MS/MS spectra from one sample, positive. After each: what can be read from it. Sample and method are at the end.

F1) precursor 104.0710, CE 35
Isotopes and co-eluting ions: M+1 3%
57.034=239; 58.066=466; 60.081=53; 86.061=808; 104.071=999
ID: Tentatively 3-aminoisobutanoic acid, CC(CN)C(=O)O or a related isomer (C4H9NO2, [M+H]+). (p = 0.56). Observed at 10.0 min.
Fragment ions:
104.071 precursor
86.061 C4H8NO+ (loss of H2O)
60.081 C3H10N+ (loss of CO2)
58.066 C3H8N+ (loss of CH2O2)
57.034 C3H5O+ (loss of CH5NO)
Candidates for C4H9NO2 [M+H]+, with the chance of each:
34% 3-aminoisobutanoic acid, CC(CN)C(=O)O
66% other

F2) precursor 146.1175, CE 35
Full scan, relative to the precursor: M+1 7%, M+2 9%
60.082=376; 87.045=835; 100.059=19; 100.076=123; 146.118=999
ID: Tentatively Acetylcholine, CC(=O)OCC[N+](C)(C)C or a related isomer (C7H16NO2, [M]+). Likely class: Organonitrogen compounds. (p = 0.52). Observed at 9.9 min.
Fragment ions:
146.118 precursor
100.076 C5H10NO+ (loss of C2H6O)
87.045 C4H7O2+ (loss of C3H9N)
60.082 C3H10N+ (loss of C4H6O2)
Candidates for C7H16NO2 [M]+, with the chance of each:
49% Acetylcholine, CC(=O)OCC[N+](C)(C)C
5% Deoxycarnitine, C[N+](C)(C)CCCC(=O)O
46% other

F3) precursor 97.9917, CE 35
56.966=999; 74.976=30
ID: Reads as inorganic or metal-containing ion. This scan alone may not settle the call. (p = 0.78). Observed at 9.9 min.

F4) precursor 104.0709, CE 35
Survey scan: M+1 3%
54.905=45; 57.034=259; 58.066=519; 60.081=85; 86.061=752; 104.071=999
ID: [M+H]+ of C4H9NO2, probably 3-aminoisobutanoic acid, CC(CN)C(=O)O. (p = 0.79). Observed at 10.1 min.
Fragment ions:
104.071 precursor
86.061 C4H8NO+ (loss of H2O)
60.081 C3H10N+ (loss of CO2)
58.066 C3H8N+ (loss of CH2O2)
57.034 C3H5O+ (loss of CH5NO)
Candidates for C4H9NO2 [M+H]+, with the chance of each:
79% 3-aminoisobutanoic acid, CC(CN)C(=O)O
21% other

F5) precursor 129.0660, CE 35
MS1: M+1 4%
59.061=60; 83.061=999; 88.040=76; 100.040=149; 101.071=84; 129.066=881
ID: Likely formula C5H8N2O2 ([M+H]+, ion C5H9N2O2+). (p = 0.85). Observed at 10.1 min.
Fragment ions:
129.066 precursor
101.071 C4H9N2O+ (loss of CO)
100.040 C4H6NO2+ (loss of CH3N)
88.040 C3H6NO2+ (loss of C2H3N)
83.061 C4H7N2+ (loss of CH2O2)
59.061 C2H7N2+ (loss of C3H2O2)
Candidates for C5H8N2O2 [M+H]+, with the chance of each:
10% 1,2,5,6-tetrahydropyrimidine-6-carboxylic acid, O=C(O)C1CC=NCN1
8% 1,2,3,6-tetrahydropyrazine-2-carboxylic acid, O=C(O)C1CN=CCN1
82% other

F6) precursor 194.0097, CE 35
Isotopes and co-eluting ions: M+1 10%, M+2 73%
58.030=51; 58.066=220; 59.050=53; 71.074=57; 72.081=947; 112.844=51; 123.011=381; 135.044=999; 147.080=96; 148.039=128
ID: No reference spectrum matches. No formula scored well. Observed at 10.1 min.

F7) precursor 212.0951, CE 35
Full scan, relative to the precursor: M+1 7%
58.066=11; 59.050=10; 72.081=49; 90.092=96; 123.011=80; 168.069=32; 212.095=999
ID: Ion formula C7H18NO4S+; adduct and structure open. Likely class: Organic sulfonic acids and derivatives. (p = 1.00). Observed at 10.1 min.
Fragment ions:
212.095 precursor
168.069 C5H14NO3S+ (loss of C2H4O)
123.011 C3H7O3S+ (loss of C4H11NO)
90.092 C4H12NO+
72.081 C4H10N+
59.050 C3H7O+
58.066 C3H8N+
Candidates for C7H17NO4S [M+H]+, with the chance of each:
30% C[N+](C)(CCO)CCCS(=O)(=O)[O-]
70% other

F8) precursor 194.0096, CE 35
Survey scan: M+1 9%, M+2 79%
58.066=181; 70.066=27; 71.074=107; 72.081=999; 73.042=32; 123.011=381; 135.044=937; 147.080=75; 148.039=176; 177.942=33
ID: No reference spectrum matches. No formula scored well. Observed at 9.9 min.

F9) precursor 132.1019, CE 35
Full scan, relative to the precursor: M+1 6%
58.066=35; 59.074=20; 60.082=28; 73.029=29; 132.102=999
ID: Likely Beta-alanine betaine, C[N+](C)(C)CCC(=O)[O-] or a close isomer (C6H13NO2, [M+H]+). Likely class: Organonitrogen compounds. (p = 0.76). Observed at 10.1 min.
Fragment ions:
132.102 precursor
73.029 C3H5O2+ (loss of C3H9N)
60.082 C3H10N+ protonated trimethylamine
58.066 C3H8N+ dimethyliminium
Candidates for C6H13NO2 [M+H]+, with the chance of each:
76% Beta-alanine betaine, C[N+](C)(C)CCC(=O)[O-]
24% other

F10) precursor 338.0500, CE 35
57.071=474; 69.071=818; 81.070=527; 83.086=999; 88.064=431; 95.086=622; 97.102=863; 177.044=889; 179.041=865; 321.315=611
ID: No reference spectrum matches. No formula scored well. Fragments with one fitting formula: 97.102 C7H13+, 95.086 C7H11+, 83.086 C6H11+, 81.070 C6H9+. Observed at 10.3 min.

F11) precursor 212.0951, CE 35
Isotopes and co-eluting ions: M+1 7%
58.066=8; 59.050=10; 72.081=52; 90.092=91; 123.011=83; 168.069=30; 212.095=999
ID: Ion formula C7H18NO4S+; adduct and structure open. Likely class: Organic sulfonic acids and derivatives. (p = 1.00). Observed at 10.3 min.
Fragment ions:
212.095 precursor
168.069 C5H14NO3S+ (loss of C2H4O)
123.011 C3H7O3S+ (loss of C4H11NO)
90.092 C4H12NO+
72.081 C4H10N+
59.050 C3H7O+
58.066 C3H8N+
Candidates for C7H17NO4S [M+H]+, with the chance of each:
30% C[N+](C)(CCO)CCCS(=O)(=O)[O-]
70% other

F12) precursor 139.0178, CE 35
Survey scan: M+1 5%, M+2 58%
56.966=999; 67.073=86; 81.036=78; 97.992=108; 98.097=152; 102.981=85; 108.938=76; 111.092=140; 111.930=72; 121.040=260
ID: Reads as calcium adduct ion (CaC4H7N2O+). This scan alone may not settle the call. (p = 0.90). Observed at 9.9 min.

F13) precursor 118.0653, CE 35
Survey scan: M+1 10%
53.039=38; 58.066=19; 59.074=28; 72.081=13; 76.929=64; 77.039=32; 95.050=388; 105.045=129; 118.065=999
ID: Best ion formula, uncertain: C8H8N+. Observed at 10.4 min.

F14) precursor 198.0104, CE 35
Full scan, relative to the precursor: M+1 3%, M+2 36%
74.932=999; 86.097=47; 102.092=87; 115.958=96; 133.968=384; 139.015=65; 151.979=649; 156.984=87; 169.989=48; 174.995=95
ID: Reads as inorganic or metal-containing ion. (p = 0.80). Observed at 10.0 min.

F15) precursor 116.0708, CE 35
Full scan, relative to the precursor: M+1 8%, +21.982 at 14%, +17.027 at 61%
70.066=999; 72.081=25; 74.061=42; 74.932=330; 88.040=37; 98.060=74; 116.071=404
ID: Likely formula C5H9NO2 ([M+H]+, ion C5H10NO2+). (p = 0.83). Observed at 10.0 min.
Fragment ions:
116.071 precursor
98.060 C5H8NO+ (loss of H2O)
74.061 C3H8NO+ (loss of C2H2O)
70.066 C4H8N+ (loss of CH2O2)
Candidates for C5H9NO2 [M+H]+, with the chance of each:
11% 2-(prop-1-enylamino)acetic acid, CC=CNCC(=O)O
8% Proline, O=C(O)C1CCCN1
5% Allylglycine, C=CCC(N)C(=O)O
4% 4-methylazetidine-2-carboxylic acid, CC1CC(C(=O)O)N1
72% other

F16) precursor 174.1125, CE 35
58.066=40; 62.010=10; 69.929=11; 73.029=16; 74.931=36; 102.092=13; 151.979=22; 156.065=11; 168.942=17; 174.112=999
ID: Best ion formula, uncertain: C8H16NO3+. Observed at 10.3 min.

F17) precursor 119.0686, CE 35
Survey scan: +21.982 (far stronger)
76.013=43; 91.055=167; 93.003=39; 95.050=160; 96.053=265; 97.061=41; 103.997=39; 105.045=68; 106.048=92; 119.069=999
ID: Best ion formula, uncertain: C8H8N+. What was isolated is the M+1 isotope of that ion. Observed at 9.8 min.

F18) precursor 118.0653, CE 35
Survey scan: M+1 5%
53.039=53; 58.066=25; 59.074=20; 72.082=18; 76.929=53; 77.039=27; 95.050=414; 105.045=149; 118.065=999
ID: Best ion formula, uncertain: C8H8N+. Observed at 10.2 min.

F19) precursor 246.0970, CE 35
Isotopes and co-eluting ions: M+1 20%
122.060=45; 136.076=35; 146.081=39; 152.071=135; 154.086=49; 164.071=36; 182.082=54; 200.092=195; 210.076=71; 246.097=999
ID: Tentatively Mycosporine glycine, COC1=C(NCC(=O)O)CC(O)(CO)CC1=O (C10H15NO6, [M+H]+). Likely class: Carboxylic acids and derivatives. (p = 0.53). Observed at 10.2 min.
Fragment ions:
246.097 precursor
210.076 C10H12NO4+ (loss of 2 H2O)
200.092 C9H14NO4+ (loss of CH2O2)
182.082 C9H12NO3+ (loss of CH2O2 + H2O)
164.071 C9H10NO2+ (loss of CH6O4)
154.086 C8H12NO2+ (loss of C2H4O4)
152.071 C8H10NO2+ (loss of C2H6O4)
146.081 C6H12NO3+
136.076 C8H10NO+
122.060 C7H8NO+
Candidates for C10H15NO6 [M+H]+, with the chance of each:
53% Mycosporine glycine, COC1=C(NCC(=O)O)CC(O)(CO)CC1=O
47% other

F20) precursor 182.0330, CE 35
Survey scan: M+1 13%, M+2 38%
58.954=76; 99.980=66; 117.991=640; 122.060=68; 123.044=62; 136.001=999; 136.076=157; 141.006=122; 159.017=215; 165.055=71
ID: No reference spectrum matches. No formula scored well. Observed at 10.1 min.

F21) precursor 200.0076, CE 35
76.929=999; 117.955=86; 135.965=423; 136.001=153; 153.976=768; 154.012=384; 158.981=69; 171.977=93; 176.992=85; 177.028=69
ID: Reads as inorganic or metal-containing ion. (p = 0.80). Observed at 10.4 min.

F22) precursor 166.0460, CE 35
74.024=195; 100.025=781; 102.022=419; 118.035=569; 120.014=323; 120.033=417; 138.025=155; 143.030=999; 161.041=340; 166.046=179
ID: Reads as magnesium adduct ion (MgC5H8N3O2+). (p = 0.85) The spectrum may be mixed. Observed at 10.3 min.

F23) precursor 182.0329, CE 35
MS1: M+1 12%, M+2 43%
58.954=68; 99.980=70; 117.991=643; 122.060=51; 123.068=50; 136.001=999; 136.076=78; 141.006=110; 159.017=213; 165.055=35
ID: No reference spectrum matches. No formula scored well. Observed at 10.3 min.

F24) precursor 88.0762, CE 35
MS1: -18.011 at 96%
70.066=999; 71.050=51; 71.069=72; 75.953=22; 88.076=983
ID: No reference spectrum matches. No formula scored well. Losses from the precursor: H2O to 70.066. Fragments with one fitting formula: 71.050 C4H7O+, 70.066 C4H8N+. Observed at 9.9 min.

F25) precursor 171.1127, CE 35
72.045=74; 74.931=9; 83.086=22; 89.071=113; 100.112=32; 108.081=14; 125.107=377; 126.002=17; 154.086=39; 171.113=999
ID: Likely formula C8H14N2O2 ([M+H]+, ion C8H15N2O2+). Likely class: Carboxylic acids and derivatives. (p = 0.84) The spectrum may be mixed. Observed at 10.4 min.
Fragment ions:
171.113 precursor
154.086 C8H12NO2+ (loss of NH3)
125.107 C7H13N2+ (loss of CH2O2)
100.112 C6H14N+ (loss of C2HNO2)
89.071 C3H9N2O+ (loss of C5H6O)
83.086 C6H11+ (loss of C2H4N2O2)
72.045 C3H6NO+ (loss of C5H9NO)

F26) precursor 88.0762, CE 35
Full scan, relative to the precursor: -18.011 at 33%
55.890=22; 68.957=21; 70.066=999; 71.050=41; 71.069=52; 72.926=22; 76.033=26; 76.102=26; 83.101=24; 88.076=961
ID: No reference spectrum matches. No formula scored well. Losses from the precursor: H2O to 70.066. Fragments with one fitting formula: 70.066 C4H8N+. Observed at 10.0 min.

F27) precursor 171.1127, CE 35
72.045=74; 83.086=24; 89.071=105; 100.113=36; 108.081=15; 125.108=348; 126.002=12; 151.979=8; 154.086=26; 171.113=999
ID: Likely formula C8H14N2O2 ([M+H]+, ion C8H15N2O2+). Likely class: Carboxylic acids and derivatives. (p = 0.84) The spectrum may be mixed. Observed at 10.2 min.
Fragment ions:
171.113 precursor
154.086 C8H12NO2+ (loss of NH3)
125.108 C7H13N2+ (loss of CH2O2)
108.081 C7H10N+ (loss of CH5NO2)
100.113 C6H14N+ (loss of C2HNO2)
89.071 C3H9N2O+ (loss of C5H6O)
83.086 C6H11+ (loss of C2H4N2O2)
72.045 C3H6NO+ (loss of C5H9NO)

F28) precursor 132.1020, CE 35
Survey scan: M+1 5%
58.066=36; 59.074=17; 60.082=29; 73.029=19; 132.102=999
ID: Likely Beta-alanine betaine, C[N+](C)(C)CCC(=O)[O-] or a close isomer (C6H13NO2, [M+H]+). Likely class: Organonitrogen compounds. (p = 0.76). Observed at 10.3 min.
Fragment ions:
132.102 precursor
73.029 C3H5O2+ (loss of C3H9N)
60.082 C3H10N+ protonated trimethylamine
58.066 C3H8N+ dimethyliminium
Candidates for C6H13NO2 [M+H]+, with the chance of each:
76% Beta-alanine betaine, C[N+](C)(C)CCC(=O)[O-]
24% other

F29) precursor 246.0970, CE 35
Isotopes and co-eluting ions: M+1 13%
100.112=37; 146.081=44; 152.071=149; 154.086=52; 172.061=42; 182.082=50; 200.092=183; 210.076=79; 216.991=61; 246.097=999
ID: Tentatively Mycosporine glycine, COC1=C(NCC(=O)O)CC(O)(CO)CC1=O (C10H15NO6, [M+H]+). Likely class: Carboxylic acids and derivatives. (p = 0.51). Observed at 10.0 min.
Fragment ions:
246.097 precursor
210.076 C10H12NO4+ (loss of 2 H2O)
200.092 C9H14NO4+ (loss of CH2O2)
182.082 C9H12NO3+ (loss of CH2O2 + H2O)
172.061 C7H10NO4+ (loss of C3H6O2)
154.086 C8H12NO2+ (loss of C2H4O4)
152.071 C8H10NO2+ (loss of C2H6O4)
146.081 C6H12NO3+
100.112 C6H14N+
Candidates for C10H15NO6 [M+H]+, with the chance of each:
51% Mycosporine glycine, COC1=C(NCC(=O)O)CC(O)(CO)CC1=O
49% other

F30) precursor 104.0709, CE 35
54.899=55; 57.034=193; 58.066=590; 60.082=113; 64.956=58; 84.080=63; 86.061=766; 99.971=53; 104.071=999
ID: Tentatively 3-aminoisobutanoic acid, CC(CN)C(=O)O or a related isomer (C4H9NO2, [M+H]+). (p = 0.56). Observed at 10.3 min.
Fragment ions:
104.071 precursor
86.061 C4H8NO+ (loss of H2O)
60.082 C3H10N+ (loss of CO2)
58.066 C3H8N+ (loss of CH2O2)
57.034 C3H5O+ (loss of CH5NO)
Candidates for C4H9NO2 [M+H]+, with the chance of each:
34% 3-aminoisobutanoic acid, CC(CN)C(=O)O
66% other

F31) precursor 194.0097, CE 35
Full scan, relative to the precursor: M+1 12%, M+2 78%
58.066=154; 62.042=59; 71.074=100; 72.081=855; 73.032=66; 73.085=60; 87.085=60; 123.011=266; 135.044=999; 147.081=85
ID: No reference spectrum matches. No formula scored well. Observed at 10.3 min.

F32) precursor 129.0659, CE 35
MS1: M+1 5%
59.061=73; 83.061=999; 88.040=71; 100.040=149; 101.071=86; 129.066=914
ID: Likely formula C5H8N2O2 ([M+H]+, ion C5H9N2O2+). (p = 0.85). Observed at 10.2 min.
Fragment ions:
129.066 precursor
101.071 C4H9N2O+ (loss of CO)
100.040 C4H6NO2+ (loss of CH3N)
88.040 C3H6NO2+ (loss of C2H3N)
83.061 C4H7N2+ (loss of CH2O2)
59.061 C2H7N2+ (loss of C3H2O2)
Candidates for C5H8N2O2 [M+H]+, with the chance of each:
10% 1,2,5,6-tetrahydropyrimidine-6-carboxylic acid, O=C(O)C1CC=NCN1
8% 1,2,3,6-tetrahydropyrazine-2-carboxylic acid, O=C(O)C1CN=CCN1
82% other

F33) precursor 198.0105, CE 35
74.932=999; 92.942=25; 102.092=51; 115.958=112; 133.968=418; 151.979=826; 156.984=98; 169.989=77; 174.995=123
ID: Reads as inorganic or metal-containing ion. (p = 0.80). Observed at 10.2 min.

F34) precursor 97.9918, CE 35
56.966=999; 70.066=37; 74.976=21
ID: Reads as inorganic or metal-containing ion. (p = 0.80). Observed at 10.1 min.

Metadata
Mass spectrometer: Q Exactive
Sample: treatment: 13C7,15N-labelled homarine; dose: 90 nM; setting: Puget Sound seawater, 8 m depth, summer; method: HILIC positive mode DDA; time: 0 hours; latitude and longitude as deposited: 48.15 N, 123.01 W; material: marine particulate matter on filter
Study: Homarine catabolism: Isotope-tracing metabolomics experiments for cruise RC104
